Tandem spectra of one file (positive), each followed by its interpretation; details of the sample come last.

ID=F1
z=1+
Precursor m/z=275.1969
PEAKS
105.069 = 100 [C8H9+]
133.099 = 91
81.070 = 64 [C6H9+]
67.054 = 45 [C5H7+]
91.054 = 42 [C7H7+]
275.199 = 39 [C18H27O2+ (precursor)]
131.085 = 24 [C10H11+]
260.125 = 24
233.081 = 22
163.111 = 22 [C11H15O+]
147.113 = 22
69.070 = 21 [C5H9+]
90.080 = 21
135.077 = 21
119.081 = 18
126.033 = 18
151.107 = 17
183.105 = 15
Annotation: Best ion formula, uncertain: C18H27O2+. (p = 0.57). Elutes at 24.6 min.

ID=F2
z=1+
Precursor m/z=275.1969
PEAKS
91.053 = 100 [C7H7+]
67.053 = 44 [C5H7+]
105.068 = 43 [C8H9+]
79.053 = 43 [C6H7+]
55.054 = 29 [C4H7+]
131.087 = 16
92.055 = 15
140.897 = 15
163.110 = 15 [C11H15O+]
117.068 = 15 [C9H9+]
153.056 = 15
51.021 = 15
128.058 = 14
63.021 = 14
53.039 = 14 [C4H5+]
162.096 = 14
59.050 = 14
81.030 = 14
Annotation: Best ion formula, uncertain: C18H27O2+. (p = 0.85). Elutes at 24.6 min.
Possible structures for C18H26O2 [M+H]+ (probability): Nandrolone, CC12CCC3C4CCC(=O)C=C4CCC3C1CCC2O: 0.22; something else: 0.78

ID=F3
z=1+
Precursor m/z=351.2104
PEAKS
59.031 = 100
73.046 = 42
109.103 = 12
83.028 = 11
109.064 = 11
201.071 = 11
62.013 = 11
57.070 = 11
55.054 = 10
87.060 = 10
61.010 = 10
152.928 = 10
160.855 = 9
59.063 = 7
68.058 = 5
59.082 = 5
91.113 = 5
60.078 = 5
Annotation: Small ions: 109.064 C7H9O+, 57.070 C4H9+, 55.054 C4H7+. Elutes at 24.7 min.

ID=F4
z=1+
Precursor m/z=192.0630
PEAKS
121.027 = 100 [C7H5O2+ (loss of C3H5NO)]
120.042 = 19
162.053 = 19 [C9H8NO2+ (loss of CH2O)]
65.038 = 12 [C5H5+]
79.053 = 12 [C6H7+]
107.047 = 11
67.053 = 11 [C5H7+]
163.056 = 10
192.064 = 10 [C10H10NO3+ (precursor)]
93.068 = 6 [C7H9+ (loss of C3HNO3)]
91.054 = 6 [C7H7+]
119.045 = 6
135.117 = 6
146.040 = 6
56.964 = 6
94.038 = 6
121.095 = 5
105.067 = 4
Annotation: Best ion formula, uncertain: C10H10NO3+. (p = 0.59). Elutes at 24.7 min.

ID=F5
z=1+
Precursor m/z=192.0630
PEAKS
65.038 = 100 [C5H5+]
121.027 = 83 [C7H5O2+ (loss of C3H5NO)]
120.041 = 34
77.038 = 31 [C6H5+]
107.048 = 29 [C7H7O+ (loss of C3H3NO2)]
55.052 = 18
53.038 = 16 [C4H5+]
134.057 = 16
133.049 = 16
103.036 = 16
102.033 = 16 [C7H4N+ (loss of C3H6O3)]
105.069 = 16 [C8H9+ (loss of C2HNO3)]
136.068 = 16
128.062 = 15
93.034 = 15
66.043 = 15
91.040 = 15 [C6H5N+•]
152.058 = 14
Annotation: C10H10NO3+; most likely C10H9NO3 as [M+H]+. No structure assigned. This scan alone may not settle the call. (p = 0.71). Elutes at 24.7 min.

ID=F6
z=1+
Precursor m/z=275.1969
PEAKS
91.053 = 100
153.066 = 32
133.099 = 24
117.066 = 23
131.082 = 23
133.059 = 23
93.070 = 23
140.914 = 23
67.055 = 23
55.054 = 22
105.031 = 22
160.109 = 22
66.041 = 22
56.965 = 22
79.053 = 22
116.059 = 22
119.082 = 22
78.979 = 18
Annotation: Best ion formula, uncertain: C18H27O2+. Much of the strong signal is not assigned to this ion. Elutes at 24.7 min.

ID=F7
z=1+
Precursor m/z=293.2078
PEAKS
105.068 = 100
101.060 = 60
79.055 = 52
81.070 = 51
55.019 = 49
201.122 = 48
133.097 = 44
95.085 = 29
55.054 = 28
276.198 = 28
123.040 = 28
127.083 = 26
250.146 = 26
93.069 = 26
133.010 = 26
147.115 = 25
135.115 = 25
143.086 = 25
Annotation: Best ion formula, uncertain: C18H29O3+. This scan alone may not settle the call. Much of the strong signal is not assigned to this ion. Elutes at 24.7 min.

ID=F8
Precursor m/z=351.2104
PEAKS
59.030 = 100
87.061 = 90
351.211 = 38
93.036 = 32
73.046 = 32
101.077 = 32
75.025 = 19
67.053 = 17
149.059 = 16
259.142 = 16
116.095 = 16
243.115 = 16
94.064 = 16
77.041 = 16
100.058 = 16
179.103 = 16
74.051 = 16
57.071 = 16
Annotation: Small ions: 94.064 C6H8N+. Elutes at 24.7 min.

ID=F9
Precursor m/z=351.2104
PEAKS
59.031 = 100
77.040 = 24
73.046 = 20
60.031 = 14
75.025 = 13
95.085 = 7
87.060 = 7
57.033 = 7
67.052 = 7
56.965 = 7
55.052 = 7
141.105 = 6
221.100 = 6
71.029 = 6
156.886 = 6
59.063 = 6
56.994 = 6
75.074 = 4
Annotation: Small ions: 95.085 C7H11+, 57.033 C3H5O+. Elutes at 24.8 min.

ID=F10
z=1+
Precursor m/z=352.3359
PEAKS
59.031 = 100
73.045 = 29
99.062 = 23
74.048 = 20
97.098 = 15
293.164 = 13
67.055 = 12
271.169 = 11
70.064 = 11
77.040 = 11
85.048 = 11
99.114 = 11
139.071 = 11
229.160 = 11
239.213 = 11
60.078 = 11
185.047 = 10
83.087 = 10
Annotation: Small ions: 70.064 C4H8N+, 67.055 C5H7+. Elutes at 24.8 min.

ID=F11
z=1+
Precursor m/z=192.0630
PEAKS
121.027 = 100 [C7H5O2+ (loss of C3H5NO)]
162.054 = 63 [C9H8NO2+ (loss of CH2O)]
120.043 = 49 [C7H6NO+ (loss of C3H4O2)]
91.053 = 37 [C7H7+]
192.063 = 26 [C10H10NO3+ (precursor)]
107.047 = 24
65.037 = 19 [C5H5+]
58.960 = 18
163.055 = 16
109.061 = 15
133.099 = 11
133.068 = 10
67.054 = 10 [C5H7+]
122.030 = 10
135.078 = 10
135.041 = 9
162.115 = 9
109.098 = 9
Annotation: Best ion formula, uncertain: C10H10NO3+. This scan alone may not settle the call. (p = 0.90). Elutes at 24.8 min.

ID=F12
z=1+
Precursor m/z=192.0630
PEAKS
65.038 = 100 [C5H5+]
107.048 = 46 [C7H7O+ (loss of C3H3NO2)]
121.028 = 44 [C7H5O2+ (loss of C3H5NO)]
93.032 = 39 [C6H5O+ (loss of C4H5NO2)]
77.037 = 24 [C6H5+]
120.042 = 22
124.093 = 12
134.059 = 12 [C8H8NO+ (loss of C2H2O2)]
80.056 = 12
78.032 = 12
103.053 = 12 [C8H7+ (loss of C2H3NO3)]
80.025 = 11 [C5H4O+•]
66.045 = 11
94.034 = 8
92.056 = 8
92.047 = 8
65.072 = 5
164.981 = 3
Annotation: C10H10NO3+; most likely C10H9NO3 as [M+H]+. No structure assigned. This scan alone may not settle the call. (p = 0.71). Elutes at 24.8 min.

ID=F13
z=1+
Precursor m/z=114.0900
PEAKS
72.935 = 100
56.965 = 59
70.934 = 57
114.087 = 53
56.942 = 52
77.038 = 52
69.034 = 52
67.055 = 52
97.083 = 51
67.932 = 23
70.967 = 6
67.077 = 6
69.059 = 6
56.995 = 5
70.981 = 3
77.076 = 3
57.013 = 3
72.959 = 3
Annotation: Small ions: 69.034 C4H5O+, 67.055 C5H7+. Elutes at 24.9 min.

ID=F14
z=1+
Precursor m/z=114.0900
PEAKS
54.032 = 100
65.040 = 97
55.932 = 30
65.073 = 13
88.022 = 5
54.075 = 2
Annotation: Best ion formula, uncertain: C6H12NO+. This scan alone may not settle the call. Much of the strong signal is not assigned to this ion. Elutes at 24.9 min.

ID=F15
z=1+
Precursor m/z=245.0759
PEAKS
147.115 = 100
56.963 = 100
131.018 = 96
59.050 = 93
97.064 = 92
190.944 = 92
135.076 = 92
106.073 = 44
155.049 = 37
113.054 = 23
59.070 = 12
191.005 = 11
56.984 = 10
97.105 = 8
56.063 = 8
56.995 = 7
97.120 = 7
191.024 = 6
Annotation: Best ion formula, uncertain: C12H14NaO4+. This scan alone may not settle the call. Much of the strong signal is not assigned to this ion. Elutes at 24.9 min.

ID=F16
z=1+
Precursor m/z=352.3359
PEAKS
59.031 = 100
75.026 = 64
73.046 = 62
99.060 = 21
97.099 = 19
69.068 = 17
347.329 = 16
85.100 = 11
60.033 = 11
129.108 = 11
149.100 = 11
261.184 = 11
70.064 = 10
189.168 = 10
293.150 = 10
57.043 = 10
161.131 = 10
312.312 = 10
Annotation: Small ions: 97.099 C7H13+, 85.100 C6H13+, 70.064 C4H8N+, 69.068 C5H9+, 57.043 C2H5N2+. Elutes at 24.9 min.

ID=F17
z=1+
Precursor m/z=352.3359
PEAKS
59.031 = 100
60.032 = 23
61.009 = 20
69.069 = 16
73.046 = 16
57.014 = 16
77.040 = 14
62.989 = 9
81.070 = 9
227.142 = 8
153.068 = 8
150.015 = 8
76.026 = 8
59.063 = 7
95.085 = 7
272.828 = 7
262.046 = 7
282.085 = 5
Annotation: Small ions: 95.085 C7H11+, 81.070 C6H9+, 69.069 C5H9+. Elutes at 24.9 min.

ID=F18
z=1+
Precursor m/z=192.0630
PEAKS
121.027 = 100 [C7H5O2+ (loss of C3H5NO)]
162.053 = 51 [C9H8NO2+ (loss of CH2O)]
192.063 = 32 [C10H10NO3+ (precursor)]
107.047 = 20 [C7H7O+ (loss of C3H3NO2)]
122.031 = 14
135.042 = 11
134.076 = 9
179.084 = 8
87.009 = 8
80.025 = 8
69.067 = 7
81.072 = 7
165.071 = 7
134.057 = 7
58.959 = 7
93.034 = 7 [C6H5O+ (loss of C4H5NO2)]
109.062 = 7
65.038 = 7 [C5H5+]
Annotation: Best ion formula, uncertain: C10H10NO3+. This scan alone may not settle the call. (p = 0.88). Elutes at 25.0 min.

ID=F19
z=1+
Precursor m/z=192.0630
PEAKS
65.038 = 100 [C5H5+]
121.026 = 43 [C7H5O2+ (loss of C3H5NO)]
78.045 = 17 [C6H6+•]
93.031 = 16
122.029 = 15
89.035 = 11
56.941 = 10
58.064 = 10
107.049 = 10 [C7H7O+ (loss of C3H3NO2)]
104.045 = 10
72.934 = 10
94.036 = 10
55.016 = 10 [C3H3O+]
102.031 = 9
66.042 = 9
119.071 = 9
79.051 = 9
65.072 = 5
Annotation: Best ion formula, uncertain: C10H10NO3+. This scan alone may not settle the call. (p = 0.74). Elutes at 25.0 min.

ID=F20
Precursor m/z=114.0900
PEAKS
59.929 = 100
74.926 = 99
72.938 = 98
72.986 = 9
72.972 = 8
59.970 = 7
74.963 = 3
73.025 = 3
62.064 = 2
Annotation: Best ion formula, uncertain: C6H12NO+. This scan alone may not settle the call. Much of the strong signal is not assigned to this ion. Elutes at 25.0 min.

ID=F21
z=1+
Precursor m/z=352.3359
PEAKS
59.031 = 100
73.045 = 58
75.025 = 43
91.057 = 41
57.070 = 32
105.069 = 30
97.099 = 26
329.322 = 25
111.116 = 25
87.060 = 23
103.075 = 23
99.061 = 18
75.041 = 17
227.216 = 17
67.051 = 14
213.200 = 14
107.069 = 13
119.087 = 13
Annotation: Small ions: 111.116 C8H15+, 107.069 C4H11O3+, 105.069 C8H9+, 103.075 C5H11O2+, 97.099 C7H13+, 57.070 C4H9+. Elutes at 25.0 min.

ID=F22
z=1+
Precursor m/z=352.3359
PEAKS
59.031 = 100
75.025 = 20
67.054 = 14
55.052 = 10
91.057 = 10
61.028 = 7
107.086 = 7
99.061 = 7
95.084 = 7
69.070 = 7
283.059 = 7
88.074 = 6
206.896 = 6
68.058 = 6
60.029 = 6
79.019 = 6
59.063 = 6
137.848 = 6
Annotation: Small ions: 95.084 C7H11+, 88.074 C4H10NO+, 69.070 C5H9+, 67.054 C5H7+, 61.028 C2H5O2+. Elutes at 25.0 min.

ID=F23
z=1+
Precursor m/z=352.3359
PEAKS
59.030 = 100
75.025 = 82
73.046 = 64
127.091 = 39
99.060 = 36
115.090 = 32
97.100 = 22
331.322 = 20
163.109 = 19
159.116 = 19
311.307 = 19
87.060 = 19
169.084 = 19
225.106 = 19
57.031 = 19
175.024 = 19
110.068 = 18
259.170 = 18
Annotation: Small ions: 97.100 C7H13+. Elutes at 25.0 min.

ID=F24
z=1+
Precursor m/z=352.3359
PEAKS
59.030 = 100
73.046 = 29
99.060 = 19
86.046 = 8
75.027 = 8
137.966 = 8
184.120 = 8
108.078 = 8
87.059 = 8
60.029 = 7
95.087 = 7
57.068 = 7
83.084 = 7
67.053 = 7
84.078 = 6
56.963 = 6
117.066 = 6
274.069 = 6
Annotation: Small ions: 83.084 C6H11+, 57.068 C4H9+. Elutes at 25.0 min.

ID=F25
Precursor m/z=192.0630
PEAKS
121.027 = 100 [C7H5O2+ (loss of C3H5NO)]
162.053 = 84 [C9H8NO2+ (loss of CH2O)]
192.063 = 36 [C10H10NO3+ (precursor)]
120.043 = 24 [C7H6NO+ (loss of C3H4O2)]
56.965 = 15
163.055 = 15
107.046 = 15
55.053 = 13 [C4H7+]
121.103 = 9
147.115 = 9
107.084 = 8
99.935 = 8
92.049 = 8 [C6H6N+]
148.073 = 8
66.042 = 8
131.044 = 8
105.032 = 8
93.031 = 8
Annotation: Best ion formula, uncertain: C10H10NO3+. (p = 0.59). Elutes at 25.1 min.

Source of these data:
Sample origin: Brachypodium distachyon
MS platform: 6520 Quadrupole Time-of-Flight LC/MS
Preparation in this study: Nutrient solution centrifuged, 1.6 mL dried and redissolved in 100 uL water; 20 uL injected on C18 (Hypersil Gold AQ) column, water/acetonitrile formic acid gradient, Agilent 6520 qTOF, positive mode, m/z 100-1500.
Run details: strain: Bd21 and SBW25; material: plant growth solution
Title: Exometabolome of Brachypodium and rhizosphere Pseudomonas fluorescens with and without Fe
